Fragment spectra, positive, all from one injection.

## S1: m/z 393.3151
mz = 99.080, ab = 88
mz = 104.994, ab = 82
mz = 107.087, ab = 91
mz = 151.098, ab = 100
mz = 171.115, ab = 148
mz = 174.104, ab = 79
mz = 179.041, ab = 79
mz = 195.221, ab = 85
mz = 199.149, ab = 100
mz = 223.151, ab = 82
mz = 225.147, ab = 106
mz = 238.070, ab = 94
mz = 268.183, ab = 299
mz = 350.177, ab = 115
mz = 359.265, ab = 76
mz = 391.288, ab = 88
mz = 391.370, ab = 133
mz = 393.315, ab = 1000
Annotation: Ion formula probably C28H41O+. A better scan would help confirm this. Observed at 749 s.

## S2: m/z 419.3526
mz = 109.110, ab = 40
mz = 125.059, ab = 49, assignment = C7H9O2+
mz = 141.058, ab = 36
mz = 153.056, ab = 1000, assignment = C8H9O3+
mz = 154.061, ab = 34
mz = 161.012, ab = 36
mz = 249.178, ab = 36
mz = 275.736, ab = 56
mz = 321.142, ab = 55
mz = 357.047, ab = 42
mz = 361.231, ab = 43
mz = 377.175, ab = 34
mz = 402.357, ab = 47
mz = 412.320, ab = 34
mz = 417.205, ab = 39
mz = 417.254, ab = 39
mz = 417.337, ab = 65
mz = 419.351, ab = 483, assignment = C27H47O3+ precursor
Annotation: Ion C27H47O3+, likely [M+H]+ of C27H46O3; structure open. A better scan would help confirm this. (p = 0.85). Observed at 748 s.
Candidates for C27H46O3 [M+H]+, with the chance of each: CCCCCCCCCCCCCCCCCCCCC1=CC(=O)C=C(OC)C1=O (in silico) (0.07); COc1c(O)cc(O)cc1CCC(C)CCCC(C)CCCC(C)CCC=C(C)C (0.03); not listed (0.90)

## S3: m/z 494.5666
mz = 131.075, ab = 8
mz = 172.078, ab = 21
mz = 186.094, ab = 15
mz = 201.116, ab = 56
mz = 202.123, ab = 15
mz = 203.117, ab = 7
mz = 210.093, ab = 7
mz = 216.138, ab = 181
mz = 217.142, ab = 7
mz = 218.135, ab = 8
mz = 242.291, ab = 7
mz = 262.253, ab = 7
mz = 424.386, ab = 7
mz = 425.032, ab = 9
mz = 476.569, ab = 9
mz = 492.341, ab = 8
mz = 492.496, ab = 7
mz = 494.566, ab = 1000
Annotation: Ion formula probably C34H72N+. Observed at 740 s.

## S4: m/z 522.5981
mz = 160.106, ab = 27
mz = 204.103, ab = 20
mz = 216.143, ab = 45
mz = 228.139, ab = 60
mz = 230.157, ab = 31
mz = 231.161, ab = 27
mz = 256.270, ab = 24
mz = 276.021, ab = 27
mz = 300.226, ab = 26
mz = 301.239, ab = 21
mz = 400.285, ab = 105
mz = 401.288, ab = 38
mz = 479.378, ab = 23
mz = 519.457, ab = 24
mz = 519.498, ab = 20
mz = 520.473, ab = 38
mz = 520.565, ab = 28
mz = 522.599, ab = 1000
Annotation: Ion formula probably C36H76N+. Observed at 750 s.

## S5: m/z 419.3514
mz = 117.072, ab = 32
mz = 125.060, ab = 49, assignment = C7H9O2+
mz = 132.090, ab = 36
mz = 153.055, ab = 1000, assignment = C8H9O3+
mz = 154.057, ab = 127
mz = 165.092, ab = 37
mz = 245.116, ab = 49
mz = 273.268, ab = 32
mz = 321.142, ab = 45
mz = 371.239, ab = 30
mz = 405.158, ab = 49
mz = 417.184, ab = 60
mz = 419.352, ab = 947, assignment = C27H47O3+ precursor
Annotation: Ion C27H47O3+, likely [M+H]+ of C27H46O3; structure open. A better scan would help confirm this. (p = 0.70). Observed at 747 s.

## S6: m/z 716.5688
mz = 125.071, ab = 136
mz = 184.076, ab = 144, assignment = C12H10NO+
mz = 252.271, ab = 470, assignment = C17H34N+
mz = 264.271, ab = 1000, assignment = C18H34N+
mz = 265.272, ab = 538
mz = 266.275, ab = 144
mz = 267.187, ab = 133
mz = 506.497, ab = 220, assignment = C33H64NO2+
mz = 518.498, ab = 166, assignment = C34H64NO2+ loss of C6H14O7
mz = 536.502, ab = 448, assignment = C34H66NO3+ loss of C6H12O6
mz = 537.500, ab = 147
mz = 538.495, ab = 133
mz = 698.556, ab = 753, assignment = C40H76NO8+ loss of H2O
mz = 699.565, ab = 266
mz = 713.488, ab = 429
mz = 713.537, ab = 296
mz = 714.547, ab = 247
mz = 716.566, ab = 236, assignment = C40H78NO9+ precursor
Annotation: Ion C40H78NO9+, likely [M+H]+ of C40H77NO9; structure open. Likely class: Sphingolipids. (p = 0.82). Observed at 747 s.

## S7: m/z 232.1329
mz = 125.073, ab = 52
mz = 133.089, ab = 34
mz = 149.075, ab = 90
mz = 159.071, ab = 43
mz = 162.091, ab = 43, assignment = C10H12NO+ loss of C4H6O
mz = 175.097, ab = 128
mz = 176.108, ab = 101, assignment = C11H14NO+ loss of C3H4O
mz = 184.885, ab = 56
mz = 185.078, ab = 49
mz = 187.106, ab = 92
mz = 189.080, ab = 45
mz = 191.095, ab = 87
mz = 191.143, ab = 42
mz = 203.089, ab = 58
mz = 204.102, ab = 563, assignment = C12H14NO2+ loss of C2H4
mz = 205.103, ab = 69
mz = 217.114, ab = 85
mz = 232.134, ab = 1000, assignment = C14H18NO2+ precursor
Annotation: Ion formula probably C14H18NO2+. (p = 0.65). Observed at 740 s.

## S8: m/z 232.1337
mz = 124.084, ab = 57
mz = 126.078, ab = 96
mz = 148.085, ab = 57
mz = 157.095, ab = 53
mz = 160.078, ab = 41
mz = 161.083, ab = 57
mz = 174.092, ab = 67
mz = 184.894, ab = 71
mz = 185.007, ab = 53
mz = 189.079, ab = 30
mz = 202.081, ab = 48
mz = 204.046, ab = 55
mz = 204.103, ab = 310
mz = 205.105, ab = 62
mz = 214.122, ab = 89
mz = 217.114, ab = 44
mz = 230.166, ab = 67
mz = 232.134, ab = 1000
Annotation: Ion C14H18NO2+, likely [M+H]+ of C14H17NO2; structure open. Observed at 738 s.

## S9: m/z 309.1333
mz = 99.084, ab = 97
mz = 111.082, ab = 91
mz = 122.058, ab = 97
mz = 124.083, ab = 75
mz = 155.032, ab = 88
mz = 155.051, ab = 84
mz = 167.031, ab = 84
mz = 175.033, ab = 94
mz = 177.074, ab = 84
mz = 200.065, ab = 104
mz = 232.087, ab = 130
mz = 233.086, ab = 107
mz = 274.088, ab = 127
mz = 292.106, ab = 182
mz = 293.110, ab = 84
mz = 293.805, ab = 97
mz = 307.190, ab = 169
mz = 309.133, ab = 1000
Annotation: Mass differences fit NH3 to 292.106. Low-mass fragments fit 111.082 C7H11O+. Observed at 743 s.

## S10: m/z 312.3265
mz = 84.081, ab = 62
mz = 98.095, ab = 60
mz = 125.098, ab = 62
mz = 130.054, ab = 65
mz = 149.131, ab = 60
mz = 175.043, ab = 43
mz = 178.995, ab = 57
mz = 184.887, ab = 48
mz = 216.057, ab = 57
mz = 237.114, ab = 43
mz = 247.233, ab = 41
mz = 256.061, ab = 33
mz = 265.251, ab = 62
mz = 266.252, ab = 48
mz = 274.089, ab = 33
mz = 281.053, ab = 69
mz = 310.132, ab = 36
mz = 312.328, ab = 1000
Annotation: Ion formula probably C20H42NO+. A better scan would help confirm this. Observed at 743 s.

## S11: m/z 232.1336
mz = 134.094, ab = 50
mz = 135.104, ab = 30
mz = 146.095, ab = 29
mz = 148.091, ab = 48
mz = 158.097, ab = 61, assignment = C11H12N+ loss of C3H6O2
mz = 162.092, ab = 41, assignment = C10H12NO+ loss of C4H6O
mz = 169.050, ab = 36
mz = 176.107, ab = 48, assignment = C11H14NO+ loss of C3H4O
mz = 185.884, ab = 30
mz = 189.078, ab = 143
mz = 189.116, ab = 41
mz = 190.074, ab = 48
mz = 202.084, ab = 57
mz = 204.103, ab = 497, assignment = C12H14NO2+ loss of C2H4
mz = 205.107, ab = 38
mz = 208.910, ab = 97
mz = 217.121, ab = 68
mz = 232.133, ab = 1000, assignment = C14H18NO2+ precursor
Annotation: Ion C14H18NO2+, likely [M+H]+ of C14H17NO2; structure open. (p = 0.88). Observed at 741 s.

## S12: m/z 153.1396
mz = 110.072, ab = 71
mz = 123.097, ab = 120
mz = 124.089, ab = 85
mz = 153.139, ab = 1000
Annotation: Ion formula probably C9H17N2+. A better scan would help confirm this. Observed at 749 s.

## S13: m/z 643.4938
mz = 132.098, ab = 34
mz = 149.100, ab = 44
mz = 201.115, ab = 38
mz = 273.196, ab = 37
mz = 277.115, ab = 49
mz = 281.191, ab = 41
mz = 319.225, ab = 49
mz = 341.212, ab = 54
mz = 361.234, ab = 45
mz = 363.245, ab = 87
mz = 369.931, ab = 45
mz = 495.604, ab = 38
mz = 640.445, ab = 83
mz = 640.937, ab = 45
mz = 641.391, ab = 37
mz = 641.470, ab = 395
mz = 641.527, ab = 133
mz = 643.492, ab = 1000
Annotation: Ion formula probably C38H68NaO6+. A better scan would help confirm this. Observed at 748 s.

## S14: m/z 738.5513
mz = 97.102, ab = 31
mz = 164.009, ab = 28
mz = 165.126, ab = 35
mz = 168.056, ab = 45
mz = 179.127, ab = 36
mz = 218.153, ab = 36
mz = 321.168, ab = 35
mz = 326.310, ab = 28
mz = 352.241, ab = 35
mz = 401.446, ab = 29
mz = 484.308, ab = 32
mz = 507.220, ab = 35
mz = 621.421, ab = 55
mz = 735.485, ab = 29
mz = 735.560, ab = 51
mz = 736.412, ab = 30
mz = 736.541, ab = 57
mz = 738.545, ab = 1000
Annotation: Ion formula probably C40H77NNaO9+. This ion alone may not settle the call. Observed at 739 s.

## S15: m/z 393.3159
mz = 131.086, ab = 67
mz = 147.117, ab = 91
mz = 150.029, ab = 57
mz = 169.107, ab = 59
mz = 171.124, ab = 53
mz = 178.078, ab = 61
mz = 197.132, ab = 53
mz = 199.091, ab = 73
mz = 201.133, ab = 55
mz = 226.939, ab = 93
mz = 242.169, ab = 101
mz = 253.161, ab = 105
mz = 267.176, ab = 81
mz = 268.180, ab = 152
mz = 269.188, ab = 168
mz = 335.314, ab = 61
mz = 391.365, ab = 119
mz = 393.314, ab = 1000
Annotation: Ion formula probably C28H41O+. Observed at 746 s.

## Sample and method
Source: Mus musculus
MS platform: maXis
Study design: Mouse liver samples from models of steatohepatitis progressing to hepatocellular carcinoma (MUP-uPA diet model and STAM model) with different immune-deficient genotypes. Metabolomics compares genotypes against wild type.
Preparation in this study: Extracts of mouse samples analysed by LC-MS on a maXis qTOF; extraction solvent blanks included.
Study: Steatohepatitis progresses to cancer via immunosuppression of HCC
Keywords: HCC, NAFLD, NASH
MassIVE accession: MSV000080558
